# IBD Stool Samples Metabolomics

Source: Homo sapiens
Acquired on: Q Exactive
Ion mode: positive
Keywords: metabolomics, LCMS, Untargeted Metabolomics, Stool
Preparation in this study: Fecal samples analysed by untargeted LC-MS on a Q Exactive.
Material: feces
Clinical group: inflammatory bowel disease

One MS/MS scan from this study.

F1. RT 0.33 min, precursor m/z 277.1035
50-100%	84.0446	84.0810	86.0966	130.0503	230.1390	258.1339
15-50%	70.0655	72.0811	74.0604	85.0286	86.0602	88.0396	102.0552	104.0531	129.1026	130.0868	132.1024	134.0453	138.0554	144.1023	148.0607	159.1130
Ion formula probably C10H17N2O7+. Class: Carboxylic acids and derivatives. Confidence 0.59.
Peak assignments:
- m/z 70.0655 C4H8N+
- m/z 72.0811 C4H10N+
- m/z 74.0604 C3H8NO+
- m/z 84.0446 C4H6NO+
- m/z 84.0810 C5H10N+
- m/z 85.0286 C4H5O2+
- m/z 86.0602 C4H8NO+
- m/z 86.0966 C5H12N+
- m/z 88.0396 C3H6NO2+
- m/z 102.0552 C4H8NO2+
- m/z 129.1026 C6H13N2O+
- m/z 130.0503 C5H8NO3+
- m/z 130.0868 C6H12NO2+
- m/z 132.1024 C6H14NO2+
- m/z 134.0453 C4H8NO4+
- m/z 138.0554 C7H8NO2+
- m/z 144.1023 C7H14NO2+
- m/z 148.0607 C5H10NO4+
- m/z 159.1130 C7H15N2O2+
